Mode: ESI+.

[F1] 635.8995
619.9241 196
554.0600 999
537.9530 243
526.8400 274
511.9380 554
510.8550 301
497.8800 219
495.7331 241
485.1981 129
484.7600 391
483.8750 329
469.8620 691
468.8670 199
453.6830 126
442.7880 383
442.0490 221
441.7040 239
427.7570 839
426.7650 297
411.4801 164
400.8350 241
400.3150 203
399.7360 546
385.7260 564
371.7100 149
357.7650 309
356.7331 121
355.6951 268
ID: Likely inorganic or metal-containing ion. Confidence 0.65. RT 53.9 min.

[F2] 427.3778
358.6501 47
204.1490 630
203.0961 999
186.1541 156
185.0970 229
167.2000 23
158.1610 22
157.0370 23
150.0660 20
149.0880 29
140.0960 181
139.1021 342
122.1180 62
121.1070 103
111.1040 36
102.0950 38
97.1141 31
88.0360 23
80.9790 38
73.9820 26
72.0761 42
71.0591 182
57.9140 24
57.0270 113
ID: Ion formula C26H51O4+; adduct and structure open. A better scan would help confirm this. Much of the strong signal is not assigned to this ion. RT 53.9 min.

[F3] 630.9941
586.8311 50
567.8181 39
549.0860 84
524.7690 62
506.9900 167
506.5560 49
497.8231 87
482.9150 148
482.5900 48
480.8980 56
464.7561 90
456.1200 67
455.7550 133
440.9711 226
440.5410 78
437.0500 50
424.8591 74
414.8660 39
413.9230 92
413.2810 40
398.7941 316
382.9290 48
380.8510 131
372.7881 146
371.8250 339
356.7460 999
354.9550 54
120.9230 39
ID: Likely inorganic or metal-containing ion. Confidence 0.65. RT 53.8 min.

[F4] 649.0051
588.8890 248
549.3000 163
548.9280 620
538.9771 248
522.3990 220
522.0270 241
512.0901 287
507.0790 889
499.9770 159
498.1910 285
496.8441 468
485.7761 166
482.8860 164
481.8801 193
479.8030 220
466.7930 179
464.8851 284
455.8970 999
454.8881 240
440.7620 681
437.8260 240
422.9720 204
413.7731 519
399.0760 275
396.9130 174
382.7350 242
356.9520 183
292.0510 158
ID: Likely inorganic or metal-containing ion. Confidence 0.65. RT 53.8 min.

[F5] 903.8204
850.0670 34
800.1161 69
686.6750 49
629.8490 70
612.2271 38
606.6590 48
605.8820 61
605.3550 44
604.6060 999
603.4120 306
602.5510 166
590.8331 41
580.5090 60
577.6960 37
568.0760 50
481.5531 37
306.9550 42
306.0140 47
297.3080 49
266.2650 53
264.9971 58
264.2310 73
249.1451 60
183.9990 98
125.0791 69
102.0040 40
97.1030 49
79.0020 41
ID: Ion formula probably C57H108NO6+. What was isolated is the M+1 isotope of that ion. RT 53.7 min.

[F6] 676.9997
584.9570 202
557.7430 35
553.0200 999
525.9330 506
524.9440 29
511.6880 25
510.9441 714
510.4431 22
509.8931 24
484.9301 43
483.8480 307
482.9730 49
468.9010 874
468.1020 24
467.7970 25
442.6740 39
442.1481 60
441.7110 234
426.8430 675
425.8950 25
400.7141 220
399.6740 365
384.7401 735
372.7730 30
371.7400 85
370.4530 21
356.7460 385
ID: Likely inorganic or metal-containing ion. Confidence 0.65. RT 53.8 min.

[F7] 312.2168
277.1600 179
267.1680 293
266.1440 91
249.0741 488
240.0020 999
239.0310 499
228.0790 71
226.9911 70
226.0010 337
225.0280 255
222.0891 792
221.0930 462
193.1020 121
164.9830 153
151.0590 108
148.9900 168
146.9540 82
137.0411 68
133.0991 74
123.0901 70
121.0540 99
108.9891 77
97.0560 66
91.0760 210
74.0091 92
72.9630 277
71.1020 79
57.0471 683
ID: Ion formula probably C17H30NO4+. Another ion of the same compound would help confirm this. Much of the strong signal is not assigned to this ion. RT 53.8 min.

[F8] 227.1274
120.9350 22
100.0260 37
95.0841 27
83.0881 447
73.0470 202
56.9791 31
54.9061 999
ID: Ion formula C12H19O4+; adduct and structure open. A better scan would help confirm this. Much of the strong signal is not assigned to this ion. RT 53.8 min.

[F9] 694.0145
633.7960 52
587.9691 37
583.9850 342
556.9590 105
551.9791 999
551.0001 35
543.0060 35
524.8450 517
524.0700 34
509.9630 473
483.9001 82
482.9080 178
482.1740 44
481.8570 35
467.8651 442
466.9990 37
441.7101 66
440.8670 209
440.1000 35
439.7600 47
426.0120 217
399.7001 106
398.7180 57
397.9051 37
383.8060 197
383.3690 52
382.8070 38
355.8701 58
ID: Likely inorganic or metal-containing ion. Confidence 0.65. RT 53.8 min.

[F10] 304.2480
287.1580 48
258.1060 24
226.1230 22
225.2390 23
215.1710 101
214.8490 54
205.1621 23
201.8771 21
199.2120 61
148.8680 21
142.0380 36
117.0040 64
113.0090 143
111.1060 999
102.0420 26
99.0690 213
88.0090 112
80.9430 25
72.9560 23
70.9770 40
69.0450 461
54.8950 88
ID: Ion formula probably C16H34NO4+. A better scan would help confirm this. Much of the strong signal is not assigned to this ion. RT 53.7 min.

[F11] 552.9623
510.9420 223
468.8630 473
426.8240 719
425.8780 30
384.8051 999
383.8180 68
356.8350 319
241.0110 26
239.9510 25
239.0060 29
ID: Likely inorganic or metal-containing ion. Confidence 0.65. RT 53.8 min.

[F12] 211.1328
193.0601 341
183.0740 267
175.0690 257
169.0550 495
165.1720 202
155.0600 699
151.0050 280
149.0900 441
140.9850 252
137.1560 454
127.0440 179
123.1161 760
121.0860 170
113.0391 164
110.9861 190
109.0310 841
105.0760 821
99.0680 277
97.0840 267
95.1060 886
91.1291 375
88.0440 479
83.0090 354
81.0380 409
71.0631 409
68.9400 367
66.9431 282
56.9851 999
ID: Fragments: 123.1161 C9H15+, 121.0860 C5H13O3+, 113.0391 C9H5+. Ion formula probably C12H19O3+. Much of the strong signal is not assigned to this ion. RT 53.8 min.

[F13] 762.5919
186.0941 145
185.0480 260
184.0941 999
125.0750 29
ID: Ion formula probably C42H83NO8P+. What was isolated is the M+2 isotope of that ion. RT 53.8 min.

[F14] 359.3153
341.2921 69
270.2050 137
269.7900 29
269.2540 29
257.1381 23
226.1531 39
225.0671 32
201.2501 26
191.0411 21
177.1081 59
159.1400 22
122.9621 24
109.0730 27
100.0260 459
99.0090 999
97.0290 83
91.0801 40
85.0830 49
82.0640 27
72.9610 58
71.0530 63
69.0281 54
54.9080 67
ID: Ion formula C21H43O4+; adduct and structure open. A better scan would help confirm this. RT 53.7 min.

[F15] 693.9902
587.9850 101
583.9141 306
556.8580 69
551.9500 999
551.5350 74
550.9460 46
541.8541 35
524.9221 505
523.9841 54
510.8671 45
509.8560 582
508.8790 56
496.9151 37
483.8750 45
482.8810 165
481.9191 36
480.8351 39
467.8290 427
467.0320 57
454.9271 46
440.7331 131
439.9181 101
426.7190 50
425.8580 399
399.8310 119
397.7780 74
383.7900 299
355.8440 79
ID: Likely inorganic or metal-containing ion. Confidence 0.65. RT 53.8 min.

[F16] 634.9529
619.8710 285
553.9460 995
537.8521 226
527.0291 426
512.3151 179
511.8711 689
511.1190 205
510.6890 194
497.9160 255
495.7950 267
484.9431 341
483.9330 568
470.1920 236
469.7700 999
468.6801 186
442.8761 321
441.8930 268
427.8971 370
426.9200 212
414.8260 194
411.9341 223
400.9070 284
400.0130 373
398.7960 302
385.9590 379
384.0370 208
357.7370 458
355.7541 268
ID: Likely inorganic or metal-containing ion. Confidence 0.65. RT 53.8 min.

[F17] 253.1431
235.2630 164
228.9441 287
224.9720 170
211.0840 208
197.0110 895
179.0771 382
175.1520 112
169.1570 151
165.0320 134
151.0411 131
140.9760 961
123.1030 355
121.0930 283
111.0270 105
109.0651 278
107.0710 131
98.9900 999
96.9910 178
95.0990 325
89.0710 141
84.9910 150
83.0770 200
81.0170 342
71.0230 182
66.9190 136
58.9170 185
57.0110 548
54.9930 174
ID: No annotation. RT 53.8 min.

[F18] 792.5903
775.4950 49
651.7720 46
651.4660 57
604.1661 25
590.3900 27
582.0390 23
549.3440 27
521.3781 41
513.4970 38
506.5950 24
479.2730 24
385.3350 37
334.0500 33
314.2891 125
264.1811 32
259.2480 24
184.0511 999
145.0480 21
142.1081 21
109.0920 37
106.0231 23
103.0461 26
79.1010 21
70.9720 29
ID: Likely the lipid PC 38:4 (C46H84NO8P, [M+H-H2O]+). Confidence 0.74. RT 53.8 min.

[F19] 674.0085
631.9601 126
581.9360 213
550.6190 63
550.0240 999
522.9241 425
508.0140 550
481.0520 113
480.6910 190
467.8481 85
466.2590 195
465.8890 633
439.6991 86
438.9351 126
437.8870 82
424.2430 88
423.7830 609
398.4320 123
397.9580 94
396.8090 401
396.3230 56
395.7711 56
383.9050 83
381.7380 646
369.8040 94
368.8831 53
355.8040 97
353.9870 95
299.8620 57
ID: Likely inorganic or metal-containing ion. Confidence 0.65. RT 53.8 min.

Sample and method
Species: Homo sapiens
Instrument: Orbitrap Eclipse
Preparation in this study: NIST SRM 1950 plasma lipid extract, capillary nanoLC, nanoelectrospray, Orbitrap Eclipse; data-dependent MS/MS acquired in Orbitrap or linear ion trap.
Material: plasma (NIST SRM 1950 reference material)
Method: MS/MS in quadrupole linear ion trap
Dataset: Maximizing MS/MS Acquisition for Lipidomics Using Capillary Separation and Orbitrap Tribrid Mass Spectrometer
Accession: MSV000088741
